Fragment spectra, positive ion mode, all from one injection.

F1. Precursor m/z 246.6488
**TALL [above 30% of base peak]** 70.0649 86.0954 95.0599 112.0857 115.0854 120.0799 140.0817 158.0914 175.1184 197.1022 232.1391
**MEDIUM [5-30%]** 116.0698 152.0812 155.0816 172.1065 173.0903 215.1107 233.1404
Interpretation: Unassigned. Observed at 164 s.

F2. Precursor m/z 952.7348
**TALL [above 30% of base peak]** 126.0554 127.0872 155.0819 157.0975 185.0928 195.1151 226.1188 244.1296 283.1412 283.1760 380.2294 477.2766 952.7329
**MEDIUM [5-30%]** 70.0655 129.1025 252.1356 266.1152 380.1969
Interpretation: Low-mass fragments fit 70.0655 C4H8N+. Commonly read as 70.0655 (proline immonium), though other structures fit. Observed at 172 s.

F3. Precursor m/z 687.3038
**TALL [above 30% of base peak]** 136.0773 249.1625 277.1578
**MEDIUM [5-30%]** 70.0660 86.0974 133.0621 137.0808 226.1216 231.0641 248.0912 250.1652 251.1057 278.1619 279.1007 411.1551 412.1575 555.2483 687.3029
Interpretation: C32H43N6O11+; most likely C32H42N6O11 as [M+H]+. No structure assigned. A better scan would help confirm this. (p = 0.72). Observed at 175 s.
Peaks: 687.3029 = C32H43N6O11+ precursor | 136.0773 = C8H10NO+ | 133.0621 = C4H9N2O3+ | 86.0974 = C5H12N+ | 70.0660 = C4H8N+
Possible structures for C32H42N6O11 [M+H]+ (probability): CC(C)CC(NC(=O)C(N)Cc1ccc(O)cc1)C(=O)NC(Cc1ccc(O)cc1)C(=O)NC(CC(=O)O)C(=O)NC(CC(N)=O)C(=O)O, p=30% | CCC(C)C(NC(=O)C(N)Cc1ccc(O)cc1)C(=O)NC(Cc1ccc(O)cc1)C(=O)NC(CC(=O)O)C(=O)NC(CC(N)=O)C(=O)O (in silico), p=3% | none of these, p=67%

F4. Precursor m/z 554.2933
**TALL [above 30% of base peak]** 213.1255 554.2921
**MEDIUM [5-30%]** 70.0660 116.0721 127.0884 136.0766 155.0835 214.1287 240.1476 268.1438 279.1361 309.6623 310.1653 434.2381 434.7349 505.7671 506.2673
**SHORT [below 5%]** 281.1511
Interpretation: Low-mass fragments fit 127.0884 C6H11N2O+, 116.0721 C5H10NO2+, 70.0660 C4H8N+. Commonly read as 70.0660 (proline immonium), though other structures fit. Observed at 176 s.

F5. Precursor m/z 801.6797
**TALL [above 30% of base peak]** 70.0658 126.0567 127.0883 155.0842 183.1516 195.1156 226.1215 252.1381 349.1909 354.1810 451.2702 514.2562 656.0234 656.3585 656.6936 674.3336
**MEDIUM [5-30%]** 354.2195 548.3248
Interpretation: Low-mass fragments fit 127.0883 C6H11N2O+, 126.0567 C6H8NO2+, 70.0658 C4H8N+. Commonly read as 70.0658 (proline immonium), though other structures fit. Observed at 179 s.

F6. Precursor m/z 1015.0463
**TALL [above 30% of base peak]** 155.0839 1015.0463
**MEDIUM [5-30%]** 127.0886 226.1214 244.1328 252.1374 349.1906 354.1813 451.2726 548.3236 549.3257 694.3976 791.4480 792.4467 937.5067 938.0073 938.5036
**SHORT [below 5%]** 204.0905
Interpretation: Low-mass fragments fit 127.0886 C6H11N2O+. Observed at 179 s.

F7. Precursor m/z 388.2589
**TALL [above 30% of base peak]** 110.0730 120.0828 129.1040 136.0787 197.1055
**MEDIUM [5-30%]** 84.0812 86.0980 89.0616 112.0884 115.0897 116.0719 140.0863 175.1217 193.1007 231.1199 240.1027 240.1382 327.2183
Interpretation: Ion formula probably C16H38NO9+. A better scan would help confirm this. (p = 0.78). Observed at 183 s.
Peaks: 193.1007 = C15H13+ | 89.0616 = C4H9O2+

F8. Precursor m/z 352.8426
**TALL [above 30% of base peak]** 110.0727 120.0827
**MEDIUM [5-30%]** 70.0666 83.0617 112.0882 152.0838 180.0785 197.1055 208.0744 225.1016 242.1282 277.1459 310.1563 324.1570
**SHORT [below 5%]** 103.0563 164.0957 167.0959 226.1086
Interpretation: Low-mass fragments fit 83.0617 C4H7N2+, 70.0666 C4H8N+. Observed at 194 s.

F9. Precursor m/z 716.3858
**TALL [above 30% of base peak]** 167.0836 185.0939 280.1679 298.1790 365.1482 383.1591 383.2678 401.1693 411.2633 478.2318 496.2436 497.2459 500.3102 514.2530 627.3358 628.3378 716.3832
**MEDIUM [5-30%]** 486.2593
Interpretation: C31H54N7O12+; most likely C31H53N7O12 as [M+H]+. No structure assigned. (p = 0.82). Observed at 199 s.
Peaks: 716.3832 = C31H54N7O12+ precursor | 628.3378 = C27H46N7O10+ (C4H8O2 lost) | 627.3358 = C28H47N6O10+ (C3H7NO2 lost) | 280.1679 = C14H22N3O3+ | 185.0939 = C8H13N2O3+ | 167.0836 = C8H11N2O2+

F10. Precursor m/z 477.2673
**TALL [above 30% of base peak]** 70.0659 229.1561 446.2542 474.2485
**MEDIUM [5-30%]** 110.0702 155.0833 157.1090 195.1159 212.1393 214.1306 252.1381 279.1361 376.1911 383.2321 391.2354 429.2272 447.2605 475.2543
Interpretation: Low-mass fragments fit 70.0659 C4H8N+. Commonly read as 70.0659 (proline immonium), though other structures fit. Observed at 199 s.

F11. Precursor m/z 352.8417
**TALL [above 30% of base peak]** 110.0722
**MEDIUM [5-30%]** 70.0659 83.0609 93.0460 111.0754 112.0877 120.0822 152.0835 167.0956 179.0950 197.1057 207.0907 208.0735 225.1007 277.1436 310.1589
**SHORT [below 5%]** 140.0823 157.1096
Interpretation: Low-mass fragments fit 120.0822 C8H10N+, 83.0609 C4H7N2+, 70.0659 C4H8N+. Commonly read as 120.0822 (phenylalanine immonium), though other structures fit. Observed at 200 s.

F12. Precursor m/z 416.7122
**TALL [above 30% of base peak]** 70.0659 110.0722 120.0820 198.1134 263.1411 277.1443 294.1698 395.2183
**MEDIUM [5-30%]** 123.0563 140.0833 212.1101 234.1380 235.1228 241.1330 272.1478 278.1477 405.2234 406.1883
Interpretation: Low-mass fragments fit 120.0820 C8H10N+, 70.0659 C4H8N+. Commonly read as 120.0820 (phenylalanine immonium), 70.0659 (proline immonium), though other structures fit. Observed at 202 s.

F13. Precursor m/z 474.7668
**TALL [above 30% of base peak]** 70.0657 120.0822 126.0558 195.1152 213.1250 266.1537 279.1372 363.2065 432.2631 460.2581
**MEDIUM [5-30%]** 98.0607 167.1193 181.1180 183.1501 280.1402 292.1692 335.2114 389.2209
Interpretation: Low-mass fragments fit 120.0822 C8H10N+, 70.0657 C4H8N+. Commonly read as 120.0822 (phenylalanine immonium), 70.0657 (proline immonium), though other structures fit. Observed at 202 s.

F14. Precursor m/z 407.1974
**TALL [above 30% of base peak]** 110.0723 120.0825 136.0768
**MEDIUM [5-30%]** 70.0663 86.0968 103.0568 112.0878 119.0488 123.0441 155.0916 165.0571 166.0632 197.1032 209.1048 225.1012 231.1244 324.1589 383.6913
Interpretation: Low-mass fragments fit 86.0968 C5H12N+, 70.0663 C4H8N+. Commonly read as 70.0663 (proline immonium), though other structures fit. Observed at 212 s.

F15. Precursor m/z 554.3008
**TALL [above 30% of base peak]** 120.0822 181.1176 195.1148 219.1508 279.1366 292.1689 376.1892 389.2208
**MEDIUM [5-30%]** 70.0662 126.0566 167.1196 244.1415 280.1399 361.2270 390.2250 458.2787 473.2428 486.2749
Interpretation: Low-mass fragments fit 126.0566 C6H8NO2+, 120.0822 C8H10N+, 70.0662 C4H8N+. Commonly read as 120.0822 (phenylalanine immonium), 70.0662 (proline immonium), though other structures fit. Observed at 217 s.

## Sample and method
Species: Homo sapiens
Acquired on: maXis
Preparation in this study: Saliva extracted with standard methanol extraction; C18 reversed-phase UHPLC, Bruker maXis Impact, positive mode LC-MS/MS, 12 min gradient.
Sample metadata: time: time point 1; extract: methanol; method: Vials; material: saliva
Dataset: SEED - Saliva Metabolomics
Repository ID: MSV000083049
